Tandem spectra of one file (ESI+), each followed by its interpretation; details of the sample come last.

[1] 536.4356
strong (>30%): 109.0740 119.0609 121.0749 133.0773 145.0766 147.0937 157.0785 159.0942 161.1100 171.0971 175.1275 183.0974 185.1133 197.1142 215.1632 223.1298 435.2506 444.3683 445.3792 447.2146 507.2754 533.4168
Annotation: Small ions: 145.0766 C9H9N2+, 119.0609 C7H7N2+. RT 395 s.

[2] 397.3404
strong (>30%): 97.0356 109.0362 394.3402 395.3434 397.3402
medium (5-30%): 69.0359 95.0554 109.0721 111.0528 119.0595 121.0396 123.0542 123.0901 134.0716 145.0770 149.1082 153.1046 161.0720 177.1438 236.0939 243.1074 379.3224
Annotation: Small ions: 134.0716 C7H8N3+. RT 427 s.

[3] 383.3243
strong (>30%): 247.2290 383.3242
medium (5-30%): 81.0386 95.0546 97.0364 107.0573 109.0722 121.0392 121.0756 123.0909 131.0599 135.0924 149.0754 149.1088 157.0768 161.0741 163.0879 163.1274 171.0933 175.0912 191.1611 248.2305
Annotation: Small ions: 131.0599 C8H7N2+, 121.0756 C7H9N2+. RT 414 s.

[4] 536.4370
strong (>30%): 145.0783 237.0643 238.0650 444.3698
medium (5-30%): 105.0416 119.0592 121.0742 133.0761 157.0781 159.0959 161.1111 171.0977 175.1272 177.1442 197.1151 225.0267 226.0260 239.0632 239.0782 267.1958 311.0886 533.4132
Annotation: Small ions: 133.0761 C8H9N2+. RT 416 s.

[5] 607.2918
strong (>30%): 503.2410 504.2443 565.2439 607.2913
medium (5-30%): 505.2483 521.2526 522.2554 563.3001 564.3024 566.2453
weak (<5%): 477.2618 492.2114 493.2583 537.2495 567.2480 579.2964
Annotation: Mass differences fit C3H6 to 565.2439, CO2 to 563.3001. RT 382 s.

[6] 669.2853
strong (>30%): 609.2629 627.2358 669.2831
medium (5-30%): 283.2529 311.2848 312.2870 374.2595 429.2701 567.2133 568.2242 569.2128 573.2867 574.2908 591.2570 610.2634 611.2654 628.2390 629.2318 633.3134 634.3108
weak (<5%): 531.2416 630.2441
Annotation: Mass differences fit C3H6 to 627.2358, C2H4O2 to 609.2629. RT 417 s.

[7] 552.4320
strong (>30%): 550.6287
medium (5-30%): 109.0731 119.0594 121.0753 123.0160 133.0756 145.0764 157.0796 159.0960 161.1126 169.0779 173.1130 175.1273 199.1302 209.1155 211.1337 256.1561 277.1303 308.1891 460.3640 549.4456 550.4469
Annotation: Small ions: 145.0764 C9H9N2+, 133.0756 C8H9N2+. RT 458 s.

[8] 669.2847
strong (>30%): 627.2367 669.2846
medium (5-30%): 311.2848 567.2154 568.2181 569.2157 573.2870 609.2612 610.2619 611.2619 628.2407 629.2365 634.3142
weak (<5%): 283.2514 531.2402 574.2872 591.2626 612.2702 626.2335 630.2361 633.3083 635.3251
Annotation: Mass differences fit HCl to 633.3083, C3H6 to 627.2367, C2H4O2 to 609.2612. RT 415 s.

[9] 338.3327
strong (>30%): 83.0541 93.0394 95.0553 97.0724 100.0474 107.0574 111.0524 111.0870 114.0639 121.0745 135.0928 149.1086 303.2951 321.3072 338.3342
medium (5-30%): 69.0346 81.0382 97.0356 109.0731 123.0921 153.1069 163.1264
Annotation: Mass differences fit H2O + NH3 to 303.2951. Small ions: 123.0921 C7H11N2+. RT 391 s.

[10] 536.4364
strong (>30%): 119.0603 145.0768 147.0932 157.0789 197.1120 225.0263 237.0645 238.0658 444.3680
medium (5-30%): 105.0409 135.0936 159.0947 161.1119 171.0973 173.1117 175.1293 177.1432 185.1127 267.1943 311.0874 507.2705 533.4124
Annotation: Small ions: 119.0603 C7H7N2+. RT 414 s.

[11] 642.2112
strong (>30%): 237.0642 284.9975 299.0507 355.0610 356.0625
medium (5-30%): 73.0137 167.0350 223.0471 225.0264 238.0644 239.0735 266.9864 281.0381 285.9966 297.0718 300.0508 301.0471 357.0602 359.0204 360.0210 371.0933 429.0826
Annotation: Unassigned. RT 397 s.

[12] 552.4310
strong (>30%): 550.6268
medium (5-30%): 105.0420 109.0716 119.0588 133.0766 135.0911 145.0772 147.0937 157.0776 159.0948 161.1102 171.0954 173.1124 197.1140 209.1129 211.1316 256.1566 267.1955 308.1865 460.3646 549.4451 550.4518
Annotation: Small ions: 135.0911 C8H11N2+, 133.0766 C8H9N2+. RT 456 s.

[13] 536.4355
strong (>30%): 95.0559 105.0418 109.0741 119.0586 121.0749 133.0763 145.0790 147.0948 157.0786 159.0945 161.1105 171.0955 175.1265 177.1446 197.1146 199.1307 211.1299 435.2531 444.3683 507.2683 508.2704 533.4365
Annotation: Small ions: 133.0763 C8H9N2+. RT 390 s.

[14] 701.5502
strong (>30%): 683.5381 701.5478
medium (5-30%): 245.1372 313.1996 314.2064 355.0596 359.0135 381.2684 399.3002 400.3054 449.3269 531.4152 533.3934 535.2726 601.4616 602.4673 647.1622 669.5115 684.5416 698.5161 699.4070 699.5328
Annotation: Mass differences fit H2O to 683.5381. RT 395 s.

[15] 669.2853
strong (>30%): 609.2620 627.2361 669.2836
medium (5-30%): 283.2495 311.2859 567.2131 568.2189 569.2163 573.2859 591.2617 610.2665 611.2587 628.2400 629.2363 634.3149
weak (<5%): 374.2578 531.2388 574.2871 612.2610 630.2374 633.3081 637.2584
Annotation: Mass differences fit C3H6 to 627.2361, C2H4O2 to 609.2620. RT 413 s.

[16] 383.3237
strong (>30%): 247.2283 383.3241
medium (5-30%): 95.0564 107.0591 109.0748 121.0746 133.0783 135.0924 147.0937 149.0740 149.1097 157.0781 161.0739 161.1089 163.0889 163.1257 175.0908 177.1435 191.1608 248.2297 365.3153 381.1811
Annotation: Unknown. RT 412 s.

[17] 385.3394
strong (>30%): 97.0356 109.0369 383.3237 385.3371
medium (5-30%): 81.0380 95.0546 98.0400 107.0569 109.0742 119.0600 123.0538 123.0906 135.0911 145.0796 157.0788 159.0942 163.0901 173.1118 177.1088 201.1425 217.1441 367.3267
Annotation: Small ions: 135.0911 C8H11N2+, 119.0600 C7H7N2+. RT 420 s.

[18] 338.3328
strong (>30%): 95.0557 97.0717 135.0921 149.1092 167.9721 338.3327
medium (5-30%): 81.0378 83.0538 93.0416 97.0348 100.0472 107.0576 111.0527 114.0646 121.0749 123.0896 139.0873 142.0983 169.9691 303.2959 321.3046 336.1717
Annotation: Mass differences fit NH3 to 321.3046, H2O + NH3 to 303.2959. Small ions: 135.0921 C8H11N2+. RT 394 s.

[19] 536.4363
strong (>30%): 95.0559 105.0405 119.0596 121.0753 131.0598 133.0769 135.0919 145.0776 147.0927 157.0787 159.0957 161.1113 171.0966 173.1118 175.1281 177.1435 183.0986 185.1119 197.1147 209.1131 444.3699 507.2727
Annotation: Small ions: 135.0919 C8H11N2+, 131.0598 C8H7N2+. RT 403 s.

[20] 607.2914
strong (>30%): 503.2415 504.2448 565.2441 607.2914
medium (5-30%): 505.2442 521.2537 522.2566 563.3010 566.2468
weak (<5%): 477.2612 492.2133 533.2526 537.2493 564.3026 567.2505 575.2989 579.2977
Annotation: Mass differences fit C3H6 to 565.2441, CO2 to 563.3010. RT 383 s.

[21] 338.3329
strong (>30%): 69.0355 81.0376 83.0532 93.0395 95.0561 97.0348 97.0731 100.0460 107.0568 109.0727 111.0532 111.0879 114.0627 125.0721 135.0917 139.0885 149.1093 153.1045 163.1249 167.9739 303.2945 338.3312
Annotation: Mass differences fit H2O + NH3 to 303.2945. Small ions: 135.0917 C8H11N2+. RT 392 s.

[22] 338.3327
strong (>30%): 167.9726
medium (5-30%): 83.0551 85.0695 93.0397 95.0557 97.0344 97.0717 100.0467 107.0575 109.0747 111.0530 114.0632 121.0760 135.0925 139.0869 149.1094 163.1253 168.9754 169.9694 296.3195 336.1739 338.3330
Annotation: Small ions: 121.0760 C7H9N2+. RT 396 s.

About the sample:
Species: Moorena sp.
Mass spectrometer: impact HD
Material: cyanobacterial biomass
Latitude and longitude as deposited: 14.28 S, 170.64 W
Setting: American Samoa
Extract: dichloromethane-methanol (2:1)
Data set: Moorena bouillonii extracts
Keywords: Cyanobacterium, Moorena bouillonii
